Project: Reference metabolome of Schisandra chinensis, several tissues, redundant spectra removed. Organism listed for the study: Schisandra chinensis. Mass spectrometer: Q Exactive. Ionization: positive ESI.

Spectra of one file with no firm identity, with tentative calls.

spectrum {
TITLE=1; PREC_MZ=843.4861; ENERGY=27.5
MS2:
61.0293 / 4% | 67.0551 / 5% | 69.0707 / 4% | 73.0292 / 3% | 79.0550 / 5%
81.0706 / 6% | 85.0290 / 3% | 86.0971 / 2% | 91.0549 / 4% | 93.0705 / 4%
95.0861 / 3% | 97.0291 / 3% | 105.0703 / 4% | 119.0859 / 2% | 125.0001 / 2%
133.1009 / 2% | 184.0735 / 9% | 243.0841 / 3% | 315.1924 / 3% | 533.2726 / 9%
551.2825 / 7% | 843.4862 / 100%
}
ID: Small ions: 133.1009 C10H13+, 119.0859 C9H11+, 105.0703 C8H9+, 97.0291 C5H5O2+, 95.0861 C7H11+, 93.0705 C7H9+, 91.0549 C7H7+, 86.0971 C5H12N+, 85.0290 C4H5O2+.

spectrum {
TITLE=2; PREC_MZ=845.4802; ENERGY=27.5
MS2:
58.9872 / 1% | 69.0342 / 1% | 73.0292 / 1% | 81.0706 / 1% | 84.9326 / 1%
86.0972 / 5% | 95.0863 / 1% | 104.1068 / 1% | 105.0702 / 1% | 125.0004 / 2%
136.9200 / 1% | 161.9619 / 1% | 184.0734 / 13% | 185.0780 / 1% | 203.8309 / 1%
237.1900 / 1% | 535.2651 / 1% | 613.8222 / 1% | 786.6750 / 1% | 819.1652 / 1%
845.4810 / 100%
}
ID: Small ions: 105.0702 C8H9+, 104.1068 C5H14NO+.

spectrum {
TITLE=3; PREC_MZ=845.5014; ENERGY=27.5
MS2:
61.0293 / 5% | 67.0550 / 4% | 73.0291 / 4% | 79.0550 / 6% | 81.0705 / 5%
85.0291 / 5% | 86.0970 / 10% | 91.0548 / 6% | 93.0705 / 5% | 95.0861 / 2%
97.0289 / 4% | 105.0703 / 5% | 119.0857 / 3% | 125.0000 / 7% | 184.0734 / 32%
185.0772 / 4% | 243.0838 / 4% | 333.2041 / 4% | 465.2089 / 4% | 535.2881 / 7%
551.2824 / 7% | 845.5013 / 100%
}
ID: Small ions: 119.0857 C9H11+, 105.0703 C8H9+, 97.0289 C5H5O2+, 95.0861 C7H11+, 93.0705 C7H9+, 91.0548 C7H7+, 86.0970 C5H12N+, 81.0705 C6H9+.

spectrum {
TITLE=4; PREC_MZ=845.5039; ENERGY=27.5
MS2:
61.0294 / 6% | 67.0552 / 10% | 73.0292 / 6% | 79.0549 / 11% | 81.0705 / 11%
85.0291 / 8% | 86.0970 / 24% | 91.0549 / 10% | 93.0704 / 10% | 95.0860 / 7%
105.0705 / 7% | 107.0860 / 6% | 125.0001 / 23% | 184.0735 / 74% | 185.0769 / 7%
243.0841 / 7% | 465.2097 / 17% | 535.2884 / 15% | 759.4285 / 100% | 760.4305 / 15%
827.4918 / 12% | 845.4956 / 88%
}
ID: Small ions: 107.0860 C8H11+, 105.0705 C8H9+, 95.0860 C7H11+, 93.0704 C7H9+, 91.0549 C7H7+, 86.0970 C5H12N+, 81.0705 C6H9+, 79.0549 C6H7+.

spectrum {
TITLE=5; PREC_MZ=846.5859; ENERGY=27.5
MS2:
60.0816 / 5% = C3H10N+ | 86.0971 / 26% = C5H12N+ | 125.0001 / 19% = C2H6O4P+ | 184.0734 / 100% = C5H15NO4P+
}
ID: Tentatively CCCCCCCCCCCCCCCCC(=O)OC(COC(=O)CCCCCCC1C(O)CC(=O)C1C=CC(O)CCCCC)COP(=O)([O-])OCC[N+](C)(C)C or a related isomer (C45H84NO11P, [M+H]+). Class: Glycerophospholipids.

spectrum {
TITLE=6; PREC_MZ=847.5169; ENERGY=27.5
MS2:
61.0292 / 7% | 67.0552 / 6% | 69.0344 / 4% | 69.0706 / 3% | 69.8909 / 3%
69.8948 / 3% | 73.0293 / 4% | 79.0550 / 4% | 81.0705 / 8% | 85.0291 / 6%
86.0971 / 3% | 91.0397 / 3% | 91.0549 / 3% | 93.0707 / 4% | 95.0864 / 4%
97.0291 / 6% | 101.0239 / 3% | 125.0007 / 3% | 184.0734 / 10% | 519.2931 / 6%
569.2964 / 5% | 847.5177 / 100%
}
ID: Small ions: 101.0239 C4H5O3+, 97.0291 C5H5O2+, 91.0549 C7H7+.

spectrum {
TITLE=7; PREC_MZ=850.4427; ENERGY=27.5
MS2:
67.0551 / 33% = C5H7+ | 79.0550 / 45% = C6H7+ | 81.0342 / 45% = C5H5O+ | 81.0706 / 32% = C6H9+ | 83.0498 / 16% = C5H7O+
83.0862 / 14% = C6H11+ | 85.0291 / 17% = C4H5O2+ | 91.0548 / 47% = C7H7+ | 93.0705 / 41% = C7H9+ | 95.0497 / 27% = C6H7O+
95.0861 / 18% = C7H11+ | 105.0703 / 33% = C8H9+ | 119.0859 / 19% = C9H11+ | 129.0702 / 16% = C10H9+ | 147.1169 / 25% = C11H15+
193.1225 / 21% = C12H17O2+ | 211.1329 / 28% = C12H19O3+ | 267.1590 / 38% = C15H23O4+ | 281.1747 / 47% = C16H25O4+ | 285.1697 / 30% = C15H25O5+
473.2898 / 100% = C28H41O6+ | 491.3007 / 64% = C28H43O7+
}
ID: C40H68NO18+; most likely C40H64O18 as [M+NH4]+. No structure assigned.

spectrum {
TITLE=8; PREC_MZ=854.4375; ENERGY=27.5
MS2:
67.0550 / 30% = C5H7+ | 79.0549 / 35% = C6H7+ | 81.0341 / 100% = C5H5O+ | 81.0705 / 36% = C6H9+ | 83.0498 / 20% = C5H7O+
83.0861 / 33% = C6H11+ | 85.0290 / 48% = C4H5O2+ | 91.0548 / 47% = C7H7+ | 93.0704 / 24% = C7H9+ | 95.0496 / 41% = C6H7O+
105.0703 / 33% = C8H9+ | 119.0858 / 30% = C9H11+ | 147.1167 / 22% = C11H15+ | 157.1012 / 21% = C12H13+ | 175.1118 / 23% = C12H15O+
193.1223 / 65% = C12H17O2+ | 211.1328 / 91% = C12H19O3+ | 267.1590 / 45% = C15H23O4+ | 285.1695 / 80% = C15H25O5+ | 459.2740 / 27% = C27H39O6+
477.2845 / 30% = C27H41O7+ | 495.2950 / 81% = C27H43O8+
}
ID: Best ion formula, uncertain: C39H68NO19+.

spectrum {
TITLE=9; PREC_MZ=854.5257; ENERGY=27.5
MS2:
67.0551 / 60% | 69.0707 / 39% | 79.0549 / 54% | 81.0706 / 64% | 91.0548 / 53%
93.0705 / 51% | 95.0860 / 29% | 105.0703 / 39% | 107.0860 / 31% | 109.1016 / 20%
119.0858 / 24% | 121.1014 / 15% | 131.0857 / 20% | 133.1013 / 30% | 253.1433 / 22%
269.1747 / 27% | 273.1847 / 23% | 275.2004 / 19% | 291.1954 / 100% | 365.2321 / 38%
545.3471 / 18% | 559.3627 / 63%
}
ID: Small ions: 133.1013 C10H13+, 131.0857 C10H11+, 121.1014 C9H13+, 119.0858 C9H11+, 109.1016 C8H13+, 107.0860 C8H11+, 105.0703 C8H9+, 95.0860 C7H11+, 93.0705 C7H9+, 91.0548 C7H7+.

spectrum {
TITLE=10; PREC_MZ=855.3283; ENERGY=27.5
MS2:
172.0393 / 22% = C10H6NO2+ | 186.0916 / 5% = C12H12NO+ | 203.1181 / 7% = C12H15N2O+ | 204.0656 / 35% = C11H10NO3+ | 214.0863 / 10% = C13H12NO2+
215.0813 / 5% = C12H11N2O2+ | 228.1020 / 4% = C14H14NO2+ | 231.1129 / 6% = C13H15N2O2+ | 255.1127 / 5% = C15H15N2O2+ | 259.1078 / 83% = C14H15N2O3+
273.1230 / 7% = C15H17N2O3+ | 301.1181 / 68% = C16H17N2O4+ | 319.1288 / 100% = C16H19N2O5+ | 320.1320 / 5% | 325.1174 / 5%
337.1392 / 39% = C16H21N2O6+ | 357.1447 / 9% = C19H21N2O5+
}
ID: C41H51N4O16+; most likely C41H50N4O16 as [M+H]+. No structure assigned.

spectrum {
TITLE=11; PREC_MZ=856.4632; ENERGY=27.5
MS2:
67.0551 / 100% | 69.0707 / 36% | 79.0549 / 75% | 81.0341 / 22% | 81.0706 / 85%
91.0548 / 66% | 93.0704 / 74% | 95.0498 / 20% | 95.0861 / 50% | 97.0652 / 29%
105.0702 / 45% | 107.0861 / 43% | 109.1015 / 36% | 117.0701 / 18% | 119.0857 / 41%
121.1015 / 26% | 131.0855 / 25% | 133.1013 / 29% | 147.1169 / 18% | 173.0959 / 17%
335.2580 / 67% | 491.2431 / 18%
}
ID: Small ions: 173.0959 C12H13O+, 147.1169 C11H15+, 133.1013 C10H13+, 131.0855 C10H11+, 121.1015 C9H13+, 119.0857 C9H11+, 117.0701 C9H9+, 109.1015 C8H13+, 107.0861 C8H11+, 105.0702 C8H9+, 97.0652 C6H9O+, 95.0861 C7H11+, 95.0498 C6H7O+, 93.0704 C7H9+, 91.0548 C7H7+, 81.0341 C5H5O+.

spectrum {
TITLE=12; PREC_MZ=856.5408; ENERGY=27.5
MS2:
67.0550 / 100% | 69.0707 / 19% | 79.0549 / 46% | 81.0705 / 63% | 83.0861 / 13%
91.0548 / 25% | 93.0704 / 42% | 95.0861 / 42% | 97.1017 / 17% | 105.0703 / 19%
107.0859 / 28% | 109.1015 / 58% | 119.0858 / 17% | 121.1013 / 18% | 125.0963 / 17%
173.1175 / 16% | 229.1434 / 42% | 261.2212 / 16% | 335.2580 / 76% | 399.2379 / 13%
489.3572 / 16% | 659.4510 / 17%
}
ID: Small ions: 173.1175 C9H17O3+, 125.0963 C8H13O+, 121.1013 C9H13+, 119.0858 C9H11+, 109.1015 C8H13+, 107.0859 C8H11+, 105.0703 C8H9+, 97.1017 C7H13+, 95.0861 C7H11+, 93.0704 C7H9+, 91.0548 C7H7+, 83.0861 C6H11+.

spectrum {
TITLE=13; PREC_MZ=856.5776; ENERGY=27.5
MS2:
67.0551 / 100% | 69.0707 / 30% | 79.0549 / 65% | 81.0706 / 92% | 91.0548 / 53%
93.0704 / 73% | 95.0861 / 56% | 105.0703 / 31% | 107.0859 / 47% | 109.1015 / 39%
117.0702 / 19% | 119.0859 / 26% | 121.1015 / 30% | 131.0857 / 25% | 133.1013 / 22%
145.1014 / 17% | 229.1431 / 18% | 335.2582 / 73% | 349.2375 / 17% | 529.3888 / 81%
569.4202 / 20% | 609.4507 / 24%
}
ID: Small ions: 145.1014 C11H13+, 133.1013 C10H13+, 131.0857 C10H11+, 121.1015 C9H13+, 119.0859 C9H11+, 117.0702 C9H9+, 109.1015 C8H13+, 107.0859 C8H11+, 105.0703 C8H9+, 95.0861 C7H11+, 93.0704 C7H9+, 91.0548 C7H7+.

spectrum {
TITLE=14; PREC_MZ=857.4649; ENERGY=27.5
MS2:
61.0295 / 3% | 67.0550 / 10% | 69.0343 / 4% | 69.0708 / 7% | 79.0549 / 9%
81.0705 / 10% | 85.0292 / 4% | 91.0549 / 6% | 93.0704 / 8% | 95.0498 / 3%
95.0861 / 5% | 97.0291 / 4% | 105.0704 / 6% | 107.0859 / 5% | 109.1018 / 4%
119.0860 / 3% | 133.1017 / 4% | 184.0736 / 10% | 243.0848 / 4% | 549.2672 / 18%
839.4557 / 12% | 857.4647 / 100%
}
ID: Precursor loses H2O to 839.4557. Small ions: 133.1017 C10H13+, 119.0860 C9H11+, 109.1018 C8H13+, 107.0859 C8H11+, 105.0704 C8H9+, 97.0291 C5H5O2+, 95.0861 C7H11+, 95.0498 C6H7O+, 93.0704 C7H9+, 91.0549 C7H7+, 81.0705 C6H9+.

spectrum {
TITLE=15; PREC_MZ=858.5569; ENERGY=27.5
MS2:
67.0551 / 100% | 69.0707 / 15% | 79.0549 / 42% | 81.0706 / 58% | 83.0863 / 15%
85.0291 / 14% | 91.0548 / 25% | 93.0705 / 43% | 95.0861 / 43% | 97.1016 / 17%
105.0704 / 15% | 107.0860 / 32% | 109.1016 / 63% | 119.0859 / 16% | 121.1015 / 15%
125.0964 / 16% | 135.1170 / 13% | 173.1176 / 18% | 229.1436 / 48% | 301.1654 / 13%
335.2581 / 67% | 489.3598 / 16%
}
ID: Small ions: 173.1176 C9H17O3+, 135.1170 C10H15+, 125.0964 C8H13O+, 121.1015 C9H13+, 119.0859 C9H11+, 109.1016 C8H13+, 107.0860 C8H11+, 105.0704 C8H9+, 97.1016 C7H13+, 95.0861 C7H11+, 93.0705 C7H9+, 91.0548 C7H7+.

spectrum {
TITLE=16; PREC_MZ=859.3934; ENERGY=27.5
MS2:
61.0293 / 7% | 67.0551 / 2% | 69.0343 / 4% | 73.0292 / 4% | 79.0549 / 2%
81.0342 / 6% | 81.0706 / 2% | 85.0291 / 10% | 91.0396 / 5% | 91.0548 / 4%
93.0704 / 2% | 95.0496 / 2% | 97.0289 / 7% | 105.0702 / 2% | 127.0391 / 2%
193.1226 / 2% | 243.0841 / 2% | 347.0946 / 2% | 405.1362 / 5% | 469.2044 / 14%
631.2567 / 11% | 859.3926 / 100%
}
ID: Small ions: 127.0391 C6H7O3+, 105.0702 C8H9+, 97.0289 C5H5O2+, 95.0496 C6H7O+, 93.0704 C7H9+, 91.0548 C7H7+, 91.0396 C3H7O3+, 79.0549 C6H7+.

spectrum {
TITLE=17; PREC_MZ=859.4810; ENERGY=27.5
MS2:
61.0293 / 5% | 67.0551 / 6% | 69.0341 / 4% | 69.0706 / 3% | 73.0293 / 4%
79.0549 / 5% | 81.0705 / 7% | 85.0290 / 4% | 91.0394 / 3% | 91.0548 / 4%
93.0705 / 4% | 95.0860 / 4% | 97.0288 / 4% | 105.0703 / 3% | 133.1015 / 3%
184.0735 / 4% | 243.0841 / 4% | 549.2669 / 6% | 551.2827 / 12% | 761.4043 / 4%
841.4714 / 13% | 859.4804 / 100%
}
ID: Precursor loses H2O to 841.4714. Small ions: 133.1015 C10H13+, 105.0703 C8H9+, 97.0288 C5H5O2+, 95.0860 C7H11+, 93.0705 C7H9+, 91.0548 C7H7+, 91.0394 C3H7O3+, 85.0290 C4H5O2+, 81.0705 C6H9+.

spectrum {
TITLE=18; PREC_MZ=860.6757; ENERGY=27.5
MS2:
91.0548 / 100% = C7H7+ | 374.3416 / 57% = C25H44NO+ | 375.3438 / 4%
}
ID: Best ion formula, uncertain: C55H90NO6+.

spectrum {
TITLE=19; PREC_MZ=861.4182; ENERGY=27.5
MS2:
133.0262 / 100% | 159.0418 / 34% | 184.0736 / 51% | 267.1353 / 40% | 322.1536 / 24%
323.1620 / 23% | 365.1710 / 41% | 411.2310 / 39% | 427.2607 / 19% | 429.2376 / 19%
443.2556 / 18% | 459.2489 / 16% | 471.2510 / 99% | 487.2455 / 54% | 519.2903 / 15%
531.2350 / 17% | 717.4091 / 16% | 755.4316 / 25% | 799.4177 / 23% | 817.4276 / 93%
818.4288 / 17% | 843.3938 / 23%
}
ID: No annotation.

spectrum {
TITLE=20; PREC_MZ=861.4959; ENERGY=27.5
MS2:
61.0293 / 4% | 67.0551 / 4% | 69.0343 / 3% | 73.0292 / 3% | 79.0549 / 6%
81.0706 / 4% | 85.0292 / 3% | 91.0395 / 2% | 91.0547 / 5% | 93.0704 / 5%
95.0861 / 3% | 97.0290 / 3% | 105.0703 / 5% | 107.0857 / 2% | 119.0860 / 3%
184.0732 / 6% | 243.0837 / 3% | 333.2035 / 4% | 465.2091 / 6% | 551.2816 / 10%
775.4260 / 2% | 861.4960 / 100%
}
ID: Small ions: 119.0860 C9H11+, 107.0857 C8H11+, 105.0703 C8H9+, 97.0290 C5H5O2+, 95.0861 C7H11+, 93.0704 C7H9+, 91.0547 C7H7+, 91.0395 C3H7O3+.

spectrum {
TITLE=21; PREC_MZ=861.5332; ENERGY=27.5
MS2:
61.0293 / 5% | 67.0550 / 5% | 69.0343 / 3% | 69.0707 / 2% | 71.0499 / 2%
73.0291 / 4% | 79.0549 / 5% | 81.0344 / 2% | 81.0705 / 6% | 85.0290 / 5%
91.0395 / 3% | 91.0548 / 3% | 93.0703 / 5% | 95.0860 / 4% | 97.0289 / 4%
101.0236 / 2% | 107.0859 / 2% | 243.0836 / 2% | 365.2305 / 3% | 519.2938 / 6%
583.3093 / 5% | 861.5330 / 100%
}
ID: Small ions: 107.0859 C8H11+, 101.0236 C4H5O3+, 97.0289 C5H5O2+, 95.0860 C7H11+, 93.0703 C7H9+, 91.0548 C7H7+, 91.0395 C3H7O3+, 85.0290 C4H5O2+, 81.0705 C6H9+.

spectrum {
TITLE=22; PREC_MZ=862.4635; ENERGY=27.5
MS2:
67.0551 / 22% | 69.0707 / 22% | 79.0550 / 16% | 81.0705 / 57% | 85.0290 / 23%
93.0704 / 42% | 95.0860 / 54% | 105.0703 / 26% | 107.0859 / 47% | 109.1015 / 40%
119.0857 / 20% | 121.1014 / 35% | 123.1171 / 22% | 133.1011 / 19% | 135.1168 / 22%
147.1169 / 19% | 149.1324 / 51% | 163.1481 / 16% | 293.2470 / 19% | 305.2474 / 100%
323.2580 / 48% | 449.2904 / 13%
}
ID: Small ions: 163.1481 C12H19+, 149.1324 C11H17+, 147.1169 C11H15+, 135.1168 C10H15+, 133.1011 C10H13+, 123.1171 C9H15+, 121.1014 C9H13+, 119.0857 C9H11+, 109.1015 C8H13+, 107.0859 C8H11+, 105.0703 C8H9+, 95.0860 C7H11+, 93.0704 C7H9+, 85.0290 C4H5O2+, 81.0705 C6H9+.
